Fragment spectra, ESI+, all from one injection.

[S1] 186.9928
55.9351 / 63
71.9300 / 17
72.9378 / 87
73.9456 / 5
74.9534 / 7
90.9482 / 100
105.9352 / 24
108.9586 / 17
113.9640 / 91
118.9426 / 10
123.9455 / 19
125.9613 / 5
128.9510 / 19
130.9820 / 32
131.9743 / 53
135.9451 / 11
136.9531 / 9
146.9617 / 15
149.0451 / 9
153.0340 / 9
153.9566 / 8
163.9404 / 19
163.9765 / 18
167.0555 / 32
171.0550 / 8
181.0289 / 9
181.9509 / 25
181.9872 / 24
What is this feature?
Reads as inorganic or metal-containing ion. (p = 0.80). Retention time: 20 s.

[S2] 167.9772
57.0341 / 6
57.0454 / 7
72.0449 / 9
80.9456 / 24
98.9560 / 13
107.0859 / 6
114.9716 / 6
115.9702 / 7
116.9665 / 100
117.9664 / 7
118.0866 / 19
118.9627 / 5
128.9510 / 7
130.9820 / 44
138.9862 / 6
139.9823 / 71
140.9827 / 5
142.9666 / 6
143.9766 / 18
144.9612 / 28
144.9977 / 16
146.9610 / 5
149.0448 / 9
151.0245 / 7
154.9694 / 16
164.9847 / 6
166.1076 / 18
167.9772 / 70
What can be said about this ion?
Reads as inorganic or metal-containing ion. (p = 0.80). Retention time: 20 s.

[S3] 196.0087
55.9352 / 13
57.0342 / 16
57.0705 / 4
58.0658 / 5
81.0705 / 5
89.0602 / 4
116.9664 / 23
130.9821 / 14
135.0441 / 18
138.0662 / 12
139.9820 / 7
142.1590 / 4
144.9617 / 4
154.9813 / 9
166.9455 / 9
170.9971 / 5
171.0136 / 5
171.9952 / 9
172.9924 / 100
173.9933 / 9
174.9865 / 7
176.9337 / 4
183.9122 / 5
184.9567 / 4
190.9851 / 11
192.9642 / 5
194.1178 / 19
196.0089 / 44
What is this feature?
Reads as inorganic or metal-containing ion. This scan alone may not settle the call. (p = 0.78). Retention time: 21 s.

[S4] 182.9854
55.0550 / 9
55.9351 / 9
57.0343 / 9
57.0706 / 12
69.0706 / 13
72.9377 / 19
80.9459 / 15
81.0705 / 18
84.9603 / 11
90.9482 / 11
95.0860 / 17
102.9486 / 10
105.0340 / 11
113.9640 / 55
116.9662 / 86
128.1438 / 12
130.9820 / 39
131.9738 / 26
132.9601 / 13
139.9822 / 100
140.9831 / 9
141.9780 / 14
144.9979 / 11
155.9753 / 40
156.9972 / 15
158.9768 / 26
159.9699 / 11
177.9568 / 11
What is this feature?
Reads as inorganic or metal-containing ion. (p = 0.80). Retention time: 22 s.

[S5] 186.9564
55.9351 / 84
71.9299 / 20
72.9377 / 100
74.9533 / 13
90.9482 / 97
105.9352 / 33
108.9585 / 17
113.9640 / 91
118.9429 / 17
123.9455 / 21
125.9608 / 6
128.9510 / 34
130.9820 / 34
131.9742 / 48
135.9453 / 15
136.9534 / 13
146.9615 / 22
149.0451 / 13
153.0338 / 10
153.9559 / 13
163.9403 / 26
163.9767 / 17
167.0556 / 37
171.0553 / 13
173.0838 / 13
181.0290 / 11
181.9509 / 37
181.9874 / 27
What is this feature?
Reads as inorganic or metal-containing ion. (p = 0.80). Retention time: 23 s.

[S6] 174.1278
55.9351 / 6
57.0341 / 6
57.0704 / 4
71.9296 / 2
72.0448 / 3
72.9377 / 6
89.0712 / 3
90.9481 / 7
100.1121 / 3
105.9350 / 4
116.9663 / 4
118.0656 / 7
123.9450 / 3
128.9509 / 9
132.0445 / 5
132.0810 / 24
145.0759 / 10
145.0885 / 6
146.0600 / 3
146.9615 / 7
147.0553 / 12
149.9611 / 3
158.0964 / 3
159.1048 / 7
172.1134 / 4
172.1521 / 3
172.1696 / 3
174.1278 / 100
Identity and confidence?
C12H16N+; most likely C12H15N as [M+H]+. No structure assigned. Retention time: 23 s.

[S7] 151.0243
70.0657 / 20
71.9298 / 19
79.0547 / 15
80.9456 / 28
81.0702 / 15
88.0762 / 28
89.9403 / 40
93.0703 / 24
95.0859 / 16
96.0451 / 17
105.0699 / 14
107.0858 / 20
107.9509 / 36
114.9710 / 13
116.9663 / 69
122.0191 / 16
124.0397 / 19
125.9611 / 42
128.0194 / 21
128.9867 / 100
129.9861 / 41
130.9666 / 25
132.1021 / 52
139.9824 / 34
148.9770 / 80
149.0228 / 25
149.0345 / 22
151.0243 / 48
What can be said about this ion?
No confident match or formula. Retention time: 23 s.

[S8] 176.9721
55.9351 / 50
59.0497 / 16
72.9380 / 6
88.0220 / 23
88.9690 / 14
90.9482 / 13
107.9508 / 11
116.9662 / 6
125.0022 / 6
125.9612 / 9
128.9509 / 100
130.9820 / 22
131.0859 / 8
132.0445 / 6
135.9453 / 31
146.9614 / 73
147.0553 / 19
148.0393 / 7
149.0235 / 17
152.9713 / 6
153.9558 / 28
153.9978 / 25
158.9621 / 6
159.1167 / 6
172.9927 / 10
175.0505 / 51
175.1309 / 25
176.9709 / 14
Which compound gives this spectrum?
Reads as inorganic or metal-containing ion. (p = 0.80). Retention time: 24 s.

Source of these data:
Mass spectrometer: Q Exactive HF
Preparation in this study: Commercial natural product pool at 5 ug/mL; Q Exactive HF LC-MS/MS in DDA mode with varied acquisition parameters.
Material: commercial natural products pool
Method: DDA, isolation window setting 4
Dose: 5 ug/mL
Data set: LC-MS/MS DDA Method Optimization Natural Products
